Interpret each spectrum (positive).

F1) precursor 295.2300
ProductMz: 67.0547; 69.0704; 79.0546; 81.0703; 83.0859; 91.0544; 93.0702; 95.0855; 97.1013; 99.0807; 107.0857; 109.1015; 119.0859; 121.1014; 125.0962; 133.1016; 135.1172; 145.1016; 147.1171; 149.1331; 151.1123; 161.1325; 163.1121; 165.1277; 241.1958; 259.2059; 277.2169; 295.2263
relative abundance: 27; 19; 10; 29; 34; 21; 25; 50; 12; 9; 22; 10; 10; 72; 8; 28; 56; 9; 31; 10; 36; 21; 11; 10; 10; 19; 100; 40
By mass alone: 95.0855 C7H11+, 93.0702 C7H9+, 91.0544 C7H7+, 83.0859 C6H11+, 81.0703 C6H9+, 79.0546 C6H7+, 69.0704 C5H9+, 67.0547 C5H7+. Commonly read as 91.0544 (benzyl or tropylium), though other structures fit. Retention 301 s.

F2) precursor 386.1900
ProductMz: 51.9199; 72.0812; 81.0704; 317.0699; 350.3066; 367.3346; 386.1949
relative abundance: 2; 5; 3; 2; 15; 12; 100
By mass alone: 81.0704 C6H9+, 72.0812 C4H10N+. Retention 286 s.

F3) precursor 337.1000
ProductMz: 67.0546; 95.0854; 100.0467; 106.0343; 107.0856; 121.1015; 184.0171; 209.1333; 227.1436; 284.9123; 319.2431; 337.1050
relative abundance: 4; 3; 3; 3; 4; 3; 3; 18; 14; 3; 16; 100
By mass alone: 121.1015 C9H13+, 107.0856 C8H11+, 95.0854 C7H11+, 67.0546 C5H7+. Retention 299 s.

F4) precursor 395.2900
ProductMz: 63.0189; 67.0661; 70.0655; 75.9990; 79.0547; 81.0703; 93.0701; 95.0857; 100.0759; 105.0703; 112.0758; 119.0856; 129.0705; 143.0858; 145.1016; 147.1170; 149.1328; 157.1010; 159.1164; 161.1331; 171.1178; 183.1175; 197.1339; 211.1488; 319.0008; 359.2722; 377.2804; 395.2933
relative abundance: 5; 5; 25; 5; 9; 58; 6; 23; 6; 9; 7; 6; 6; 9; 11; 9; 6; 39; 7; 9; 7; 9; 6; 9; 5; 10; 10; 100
annotation: -; -; C4H8N+; -; C6H7+; C6H9+; C7H9+; C7H11+; C5H10NO+; C8H9+; C6H10NO+; C9H11+; C10H9+; C11H11+; C11H13+; C11H15+; C11H17+; C12H13+; C12H15+; C12H17+; C13H15+; C14H15+; C15H17+; C16H19+; -; -; C22H37N2O3+ (loss of H2O); C22H39N2O4+ precursor
Tentative composition C22H39N2O4+. This scan alone may not settle the call. Retention 298 s.

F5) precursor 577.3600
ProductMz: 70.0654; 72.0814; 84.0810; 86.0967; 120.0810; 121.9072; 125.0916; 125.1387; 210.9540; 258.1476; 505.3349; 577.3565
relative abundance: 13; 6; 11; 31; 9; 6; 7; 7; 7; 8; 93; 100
By mass alone: 120.0810 C8H10N+, 86.0967 C5H12N+, 84.0810 C5H10N+, 72.0814 C4H10N+, 70.0654 C4H8N+. Commonly read as 86.0967 (leucine or isoleucine immonium), though other structures fit. Retention 293 s.

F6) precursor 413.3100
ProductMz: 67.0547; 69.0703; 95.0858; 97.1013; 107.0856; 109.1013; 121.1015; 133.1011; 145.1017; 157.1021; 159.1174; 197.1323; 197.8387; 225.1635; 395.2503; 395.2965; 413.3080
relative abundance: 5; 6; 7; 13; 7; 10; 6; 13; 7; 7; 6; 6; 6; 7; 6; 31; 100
By mass alone: 159.1174 C12H15+, 157.1021 C12H13+, 145.1017 C11H13+, 133.1011 C10H13+, 121.1015 C9H13+, 109.1013 C8H13+, 107.0856 C8H11+, 97.1013 C7H13+, 95.0858 C7H11+, 69.0703 C5H9+, 67.0547 C5H7+. Retention 299 s.

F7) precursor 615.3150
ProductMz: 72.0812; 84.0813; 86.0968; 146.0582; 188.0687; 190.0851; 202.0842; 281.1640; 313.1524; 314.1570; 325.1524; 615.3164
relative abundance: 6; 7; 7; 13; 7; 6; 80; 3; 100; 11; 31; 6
annotation: C4H10N+; C5H10N+; C5H12N+; C7H9NNaO+; C9H11NNaO2+; -; C10H13NNaO2+; -; -; -; -; C33H44N4NaO6+ precursor
Tentatively Urobilinogen, CCC1=C(C)C(Cc2[nH]c(Cc3[nH]c(CC4NC(=O)C(C)=C4CC)c(C)c3CCC(=O)O)c(CCC(=O)O)c2C)NC1=O (C33H44N4O6, [M+Na]+). Retention 303 s.
Structure candidates for C33H44N4O6 [M+Na]+, most likely first: 55% Urobilinogen, CCC1=C(C)C(Cc2[nH]c(Cc3[nH]c(CC4NC(=O)C(C)=C4CC)c(C)c3CCC(=O)O)c(CCC(=O)O)c2C)NC1=O; 10% CCC1=C(C)C(Cc2[nH]c(Cc3[nH]c(CC4NC(=O)C(CC)=C4C)c(C)c3CCC(=O)O)c(CCC(=O)O)c2C)NC1=O; 35% other

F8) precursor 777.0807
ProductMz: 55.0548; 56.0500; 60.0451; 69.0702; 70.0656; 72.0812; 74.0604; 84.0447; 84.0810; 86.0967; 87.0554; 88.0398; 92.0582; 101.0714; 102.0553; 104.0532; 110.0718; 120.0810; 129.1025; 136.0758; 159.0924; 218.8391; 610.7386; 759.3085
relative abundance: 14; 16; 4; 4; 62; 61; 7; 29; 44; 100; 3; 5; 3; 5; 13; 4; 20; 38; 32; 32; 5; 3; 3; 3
By mass alone: 136.0758 C8H10NO+, 129.1025 C6H13N2O+, 120.0810 C8H10N+, 110.0718 C5H8N3+, 102.0553 C4H8NO2+, 101.0714 C4H9N2O+, 88.0398 C3H6NO2+, 86.0967 C5H12N+, 84.0810 C5H10N+, 84.0447 C4H6NO+, 74.0604 C3H8NO+, 72.0812 C4H10N+, 70.0656 C4H8N+, 56.0500 C3H6N+, 55.0548 C4H7+. Commonly read as 136.0758 (tyrosine immonium), 120.0810 (phenylalanine immonium), 110.0718 (histidine immonium), though other structures fit. Retention 304 s.

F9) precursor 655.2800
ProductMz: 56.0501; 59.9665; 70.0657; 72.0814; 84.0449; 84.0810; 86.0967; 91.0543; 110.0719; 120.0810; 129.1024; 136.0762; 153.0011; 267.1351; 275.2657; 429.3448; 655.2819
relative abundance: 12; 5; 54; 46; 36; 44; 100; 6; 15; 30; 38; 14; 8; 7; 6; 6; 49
annotation: C3H6N+; -; C4H8N+; C4H10N+; C4H6NO+; C5H10N+; C5H12N+; C7H7+; C5H8N3+; C8H10N+; C6H13N2O+; C8H10NO+; -; C13H19N2O4+; -; -; C36H39N4O8+ precursor
Tentative composition C36H39N4O8+. This scan alone may not settle the call. Retention 290 s.

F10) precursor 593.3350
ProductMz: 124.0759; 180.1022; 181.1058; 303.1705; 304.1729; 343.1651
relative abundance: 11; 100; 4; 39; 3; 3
annotation: C7H10NO+; C10H14NO2+; -; C17H23N2O3+; -; -
Likely Urobilinogen, CCC1=C(C)C(Cc2[nH]c(Cc3[nH]c(CC4NC(=O)C(C)=C4CC)c(C)c3CCC(=O)O)c(CCC(=O)O)c2C)NC1=O (C33H44N4O6, [M+H]+). Retention 301 s.
Structure candidates for C33H44N4O6 [M+H]+, most likely first: 70% Urobilinogen, CCC1=C(C)C(Cc2[nH]c(Cc3[nH]c(CC4NC(=O)C(C)=C4CC)c(C)c3CCC(=O)O)c(CCC(=O)O)c2C)NC1=O; 6% CCC1=C(C)C(Cc2[nH]c(Cc3[nH]c(CC4NC(=O)C(CC)=C4C)c(C)c3CCC(=O)O)c(CCC(=O)O)c2C)NC1=O; 24% other

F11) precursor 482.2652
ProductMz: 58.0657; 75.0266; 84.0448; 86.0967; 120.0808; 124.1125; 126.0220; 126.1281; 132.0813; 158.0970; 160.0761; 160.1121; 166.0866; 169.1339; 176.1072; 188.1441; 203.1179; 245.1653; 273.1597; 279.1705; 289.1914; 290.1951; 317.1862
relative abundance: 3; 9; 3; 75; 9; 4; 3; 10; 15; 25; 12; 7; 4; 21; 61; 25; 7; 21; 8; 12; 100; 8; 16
Ranked ion formulas (unconfirmed): C27H36N3O5+ (score 0.51, explains 93%). If right, neutral C27H35N3O5, [M+H]+. If C27H36N3O5+: assigned ions: 317.1862 C18H25N2O3+, 289.1914 C17H25N2O2+, 279.1705 C15H23N2O3+, 273.1597 C16H21N2O2+, 245.1653 C15H21N2O+, 203.1179 C12H15N2O+, 188.1441 C13H18N+, 176.1072 C11H14NO+, 169.1339 C9H17N2O+, 160.1121 C11H14N+, 160.0761 C10H10NO+, 158.0970 C11H12N+, 132.0813 C9H10N+, 126.1281 C8H16N+, 120.0808 C8H10N+, 86.0967 C5H12N+. Retention 287 s.

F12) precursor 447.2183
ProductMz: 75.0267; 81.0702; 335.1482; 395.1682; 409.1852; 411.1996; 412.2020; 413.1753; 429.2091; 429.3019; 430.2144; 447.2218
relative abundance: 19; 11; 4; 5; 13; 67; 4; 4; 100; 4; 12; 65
Mass differences fit H2O to 429.2091. By mass alone: 81.0702 C6H9+. Retention 305 s.

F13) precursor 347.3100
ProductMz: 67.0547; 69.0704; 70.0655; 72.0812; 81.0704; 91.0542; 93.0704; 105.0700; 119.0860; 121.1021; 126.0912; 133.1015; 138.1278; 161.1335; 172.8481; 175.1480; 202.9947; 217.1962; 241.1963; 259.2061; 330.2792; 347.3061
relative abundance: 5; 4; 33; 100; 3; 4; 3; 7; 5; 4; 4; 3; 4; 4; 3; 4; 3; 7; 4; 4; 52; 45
By mass alone: 105.0700 C8H9+, 72.0812 C4H10N+, 70.0655 C4H8N+. Commonly read as 70.0655 (proline immonium), though other structures fit. Retention 297 s.

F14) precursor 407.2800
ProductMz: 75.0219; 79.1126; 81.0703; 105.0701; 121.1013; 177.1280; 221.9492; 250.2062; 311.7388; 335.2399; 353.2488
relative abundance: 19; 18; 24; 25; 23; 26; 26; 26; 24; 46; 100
annotation: -; -; C6H9+; C8H9+; C9H13+; C12H17O+; -; -; -; -; C24H33O2+ (loss of 3 H2O)
Tentative composition C24H39O5+. Retention 294 s.
Structure candidates for C24H38O5 [M+H]+, most likely first: 9% 2beta,3beta-Dihydroxy-6-oxo-5alpha-cholan-24-oic Acid, CC(CCC(=O)O)C1CCC2C3CC(=O)C4CC(O)C(O)CC4(C)C3CCC12C; 4% 7-Ketodeoxycholic acid, CC(CCC(=O)O)C1CCC2C3C(=O)CC4CC(O)CCC4(C)C3CC(O)C12C; 4% CC(CCC(=O)O)C1CCC2C3C(O)CC4CC(O)CCC4(C)C3C(=O)CC12C; 83% other

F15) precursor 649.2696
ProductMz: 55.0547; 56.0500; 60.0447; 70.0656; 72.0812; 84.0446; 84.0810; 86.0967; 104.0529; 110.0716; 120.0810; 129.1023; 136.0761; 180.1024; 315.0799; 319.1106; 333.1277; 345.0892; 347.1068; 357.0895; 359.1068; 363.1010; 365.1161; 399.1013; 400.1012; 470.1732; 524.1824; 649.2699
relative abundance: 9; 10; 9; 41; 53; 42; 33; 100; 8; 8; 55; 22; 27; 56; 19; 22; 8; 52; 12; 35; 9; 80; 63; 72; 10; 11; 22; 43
By mass alone: 136.0761 C8H10NO+, 129.1023 C6H13N2O+, 120.0810 C8H10N+, 110.0716 C5H8N3+, 86.0967 C5H12N+, 84.0810 C5H10N+, 84.0446 C4H6NO+, 72.0812 C4H10N+, 70.0656 C4H8N+, 60.0447 C2H6NO+, 56.0500 C3H6N+, 55.0547 C4H7+. Commonly read as 136.0761 (tyrosine immonium), 120.0810 (phenylalanine immonium), 86.0967 (leucine or isoleucine immonium), though other structures fit. Retention 306 s.

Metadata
Organism or sample type: Mus musculus
Acquired on: Q Exactive
Study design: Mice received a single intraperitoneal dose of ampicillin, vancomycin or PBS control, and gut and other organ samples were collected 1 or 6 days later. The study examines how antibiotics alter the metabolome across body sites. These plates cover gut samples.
Run details: extract: methanol-water (1:1); method: reverse phase C18, positive ESI, Q Exactive; material: caecum
Title: ABX 3D Mouse Plates 1-16
MassIVE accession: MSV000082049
